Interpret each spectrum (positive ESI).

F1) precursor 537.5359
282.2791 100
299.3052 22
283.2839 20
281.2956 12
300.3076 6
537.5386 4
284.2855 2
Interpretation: Tentatively N-[2-(hexadecanoylamino)ethyl]hexadecanamide, CCCCCCCCCCCCCCCC(=O)NCCNC(=O)CCCCCCCCCCCCCCC or a related isomer (C34H68N2O2, [M+H]+). Likely class: Fatty Acyls. tR 716 s.
Ranked candidates for C34H68N2O2 [M+H]+: N-[2-(hexadecanoylamino)ethyl]hexadecanamide, CCCCCCCCCCCCCCCC(=O)NCCNC(=O)CCCCCCCCCCCCCCC: 0.53 | something else: 0.47
Peak formulas, by exact mass: 537.5386 precursor | 299.3052 C18H39N2O+ | 282.2791 C18H36NO+ | 281.2956 C18H37N2+

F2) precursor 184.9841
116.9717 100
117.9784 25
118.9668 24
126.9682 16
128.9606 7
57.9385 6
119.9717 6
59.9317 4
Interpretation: Reads as inorganic or metal-containing ion. tR 746 s.

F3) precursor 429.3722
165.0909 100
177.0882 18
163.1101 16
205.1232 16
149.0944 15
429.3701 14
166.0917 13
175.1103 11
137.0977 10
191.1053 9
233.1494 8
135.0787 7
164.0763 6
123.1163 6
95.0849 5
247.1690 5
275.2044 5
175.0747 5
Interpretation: The ion is C29H49O2+. A better scan would help confirm this. tR 555 s.
Peak formulas, by exact mass: 429.3701 precursor | 247.1690 C16H23O2+ loss of C13H26 | 205.1232 C13H17O2+ | 175.0747 C11H11O2+ | 165.0909 C10H13O2+ | 123.1163 C9H15+ | 95.0849 C7H11+

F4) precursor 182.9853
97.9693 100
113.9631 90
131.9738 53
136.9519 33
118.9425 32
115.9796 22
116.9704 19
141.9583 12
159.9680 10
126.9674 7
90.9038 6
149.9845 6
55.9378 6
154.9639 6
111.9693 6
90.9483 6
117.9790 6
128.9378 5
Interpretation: Reads as inorganic or metal-containing ion. tR 809 s.

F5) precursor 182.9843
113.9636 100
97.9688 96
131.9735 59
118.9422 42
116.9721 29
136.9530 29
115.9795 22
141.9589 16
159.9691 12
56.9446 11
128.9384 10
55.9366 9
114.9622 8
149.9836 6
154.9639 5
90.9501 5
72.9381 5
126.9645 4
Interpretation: Reads as inorganic or metal-containing ion. tR 806 s.

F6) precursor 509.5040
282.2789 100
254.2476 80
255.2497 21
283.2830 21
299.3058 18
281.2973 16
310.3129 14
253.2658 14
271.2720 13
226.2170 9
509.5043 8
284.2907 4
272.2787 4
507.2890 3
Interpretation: Candidate ion formulas, none certain: C32H65N2O2+ (47% of fragment height). tR 669 s.

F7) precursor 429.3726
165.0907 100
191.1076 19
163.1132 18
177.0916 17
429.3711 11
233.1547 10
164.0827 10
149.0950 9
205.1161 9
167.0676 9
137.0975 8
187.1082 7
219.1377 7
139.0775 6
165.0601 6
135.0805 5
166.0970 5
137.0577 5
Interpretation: The ion is C29H49O2+. A better scan would help confirm this. tR 557 s.
Peak formulas, by exact mass: 429.3711 precursor | 233.1547 C15H21O2+ loss of C14H28 | 219.1377 C14H19O2+ | 191.1076 C12H15O2+ | 177.0916 C11H13O2+ | 165.0907 C10H13O2+ | 135.0805 C9H11O+

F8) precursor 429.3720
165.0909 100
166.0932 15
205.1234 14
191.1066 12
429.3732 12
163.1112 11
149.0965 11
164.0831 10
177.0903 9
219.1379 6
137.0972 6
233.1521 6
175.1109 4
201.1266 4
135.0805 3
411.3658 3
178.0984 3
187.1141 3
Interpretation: Likely formula C29H48O2 ([M+H]+, ion C29H49O2+). Likely class: Prenol lipids. tR 792 s.
Ranked candidates for C29H48O2 [M+H]+: C=C(C)CCCC(C)CCCC(C)CCCC1(C)CCc2c(C)c(O)c(C)c(C)c2O1: 0.30 | C=C(C)C(CCC(C)CCCC(C)C)CCC1(C)CCc2c(C)c(O)c(C)c(C)c2O1: 0.03 | something else: 0.67
Peak formulas, by exact mass: 429.3732 precursor | 219.1379 C14H19O2+ | 191.1066 C12H15O2+ | 177.0903 C11H13O2+ | 165.0909 C10H13O2+ | 163.1112 C11H15O+ | 149.0965 C10H13O+

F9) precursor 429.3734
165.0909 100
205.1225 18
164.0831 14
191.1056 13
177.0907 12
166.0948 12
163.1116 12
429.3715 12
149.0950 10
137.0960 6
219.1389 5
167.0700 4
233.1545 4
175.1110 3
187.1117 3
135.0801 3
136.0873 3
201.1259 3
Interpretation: Likely formula C29H48O2 ([M+H]+, ion C29H49O2+). Likely class: Prenol lipids. tR 601 s.
Ranked candidates for C29H48O2 [M+H]+: C=C(C)CCCC(C)CCCC(C)CCCC1(C)CCc2c(C)c(O)c(C)c(C)c2O1: 0.30 | C=C(C)C(CCC(C)CCCC(C)C)CCC1(C)CCc2c(C)c(O)c(C)c(C)c2O1: 0.03 | something else: 0.67
Peak formulas, by exact mass: 429.3715 precursor | 219.1389 C14H19O2+ | 205.1225 C13H17O2+ | 191.1056 C12H15O2+ | 177.0907 C11H13O2+ | 165.0909 C10H13O2+ | 164.0831 C10H12O2+• | 163.1116 C11H15O+ | 137.0960 C9H13O+

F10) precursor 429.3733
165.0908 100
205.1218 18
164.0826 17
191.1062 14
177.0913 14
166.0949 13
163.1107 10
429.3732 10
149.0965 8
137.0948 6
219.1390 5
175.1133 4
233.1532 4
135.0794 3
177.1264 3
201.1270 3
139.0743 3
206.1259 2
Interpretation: Likely formula C29H48O2 ([M+H]+, ion C29H49O2+). Likely class: Prenol lipids. tR 632 s.
Ranked candidates for C29H48O2 [M+H]+: C=C(C)CCCC(C)CCCC(C)CCCC1(C)CCc2c(C)c(O)c(C)c(C)c2O1: 0.30 | C=C(C)C(CCC(C)CCCC(C)C)CCC1(C)CCc2c(C)c(O)c(C)c(C)c2O1: 0.03 | something else: 0.67
Peak formulas, by exact mass: 429.3732 precursor | 219.1390 C14H19O2+ | 205.1218 C13H17O2+ | 191.1062 C12H15O2+ | 177.0913 C11H13O2+ | 165.0908 C10H13O2+ | 164.0826 C10H12O2+• | 163.1107 C11H15O+ | 149.0965 C10H13O+

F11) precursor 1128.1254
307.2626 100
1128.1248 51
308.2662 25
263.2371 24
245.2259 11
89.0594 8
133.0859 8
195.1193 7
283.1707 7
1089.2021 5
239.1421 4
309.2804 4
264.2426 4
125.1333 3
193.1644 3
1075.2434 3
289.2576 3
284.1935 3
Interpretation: Low-mass fragments fit 89.0594 C4H9O2+. tR 729 s.

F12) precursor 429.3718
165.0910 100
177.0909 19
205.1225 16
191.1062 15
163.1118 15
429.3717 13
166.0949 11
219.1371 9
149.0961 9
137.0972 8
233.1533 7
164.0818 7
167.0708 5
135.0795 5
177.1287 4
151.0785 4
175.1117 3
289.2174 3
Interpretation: Tentative composition C29H49O2+. tR 571 s.
Ranked candidates: Cc1c(C)c2c(c(C)c1O)C=CC(C)(CCCC(C)CCCC(C)CCCC(C)C)O2 as [M+H]+: 0.30 | Tocopherylquinone, CC1=C(C)C(=O)C(CCC(C)(O)CCCC(C)CCCC(C)CCCC(C)C)=C(C)C1=O as [M+H-H2O]+: 0.07 | something else: 0.63
Peak formulas, by exact mass: 429.3717 precursor | 233.1533 C15H21O2+ loss of C14H28 | 219.1371 C14H19O2+ | 205.1225 C13H17O2+ | 191.1062 C12H15O2+ | 177.0909 C11H13O2+ | 165.0910 C10H13O2+ | 163.1118 C11H15O+ | 149.0961 C10H13O+ | 135.0795 C9H11O+

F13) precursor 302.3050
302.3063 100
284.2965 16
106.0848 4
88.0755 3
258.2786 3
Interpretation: Likely formula C18H39NO2 ([M+H]+, ion C18H40NO2+). tR 386 s.

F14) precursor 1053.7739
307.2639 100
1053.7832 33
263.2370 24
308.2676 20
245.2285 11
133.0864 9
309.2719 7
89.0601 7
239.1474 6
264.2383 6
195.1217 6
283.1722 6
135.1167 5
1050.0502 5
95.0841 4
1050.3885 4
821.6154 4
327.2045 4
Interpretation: Low-mass fragments fit 89.0601 C4H9O2+. tR 678 s.

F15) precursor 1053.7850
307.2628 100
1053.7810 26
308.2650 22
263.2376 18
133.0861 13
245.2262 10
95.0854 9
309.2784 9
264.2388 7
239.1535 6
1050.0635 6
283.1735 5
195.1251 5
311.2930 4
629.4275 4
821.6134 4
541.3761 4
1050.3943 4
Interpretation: Low-mass fragments fit 95.0854 C7H11+. tR 675 s.

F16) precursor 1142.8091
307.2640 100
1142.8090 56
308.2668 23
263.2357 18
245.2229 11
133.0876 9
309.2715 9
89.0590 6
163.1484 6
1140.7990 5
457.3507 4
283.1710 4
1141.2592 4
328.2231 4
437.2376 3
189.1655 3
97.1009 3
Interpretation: Low-mass fragments fit 163.1484 C12H19+, 89.0590 C4H9O2+. tR 764 s.

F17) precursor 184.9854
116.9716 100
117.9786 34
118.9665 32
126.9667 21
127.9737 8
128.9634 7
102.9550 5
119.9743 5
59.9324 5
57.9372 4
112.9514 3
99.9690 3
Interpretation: Reads as inorganic or metal-containing ion. tR 717 s.

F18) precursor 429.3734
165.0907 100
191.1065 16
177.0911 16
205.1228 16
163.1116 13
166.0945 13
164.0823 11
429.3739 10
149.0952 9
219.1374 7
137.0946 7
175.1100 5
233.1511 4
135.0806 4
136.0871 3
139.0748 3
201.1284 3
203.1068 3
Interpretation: Likely formula C29H48O2 ([M+H]+, ion C29H49O2+). Likely class: Prenol lipids. tR 663 s.
Ranked candidates for C29H48O2 [M+H]+: C=C(C)CCCC(C)CCCC(C)CCCC1(C)CCc2c(C)c(O)c(C)c(C)c2O1: 0.30 | C=C(C)C(CCC(C)CCCC(C)C)CCC1(C)CCc2c(C)c(O)c(C)c(C)c2O1: 0.03 | something else: 0.67
Peak formulas, by exact mass: 429.3739 precursor | 219.1374 C14H19O2+ | 205.1228 C13H17O2+ | 191.1065 C12H15O2+ | 177.0911 C11H13O2+ | 165.0907 C10H13O2+ | 164.0823 C10H12O2+• | 163.1116 C11H15O+ | 149.0952 C10H13O+ | 135.0806 C9H11O+

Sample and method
Instrument: maXis
Method: no injection blank
Run type: blank
Data set: GFOP - Food - Plate15 grain
Tags: Global FoodOmics, GFOP, food, grain, metabolome, microbiome
Accession: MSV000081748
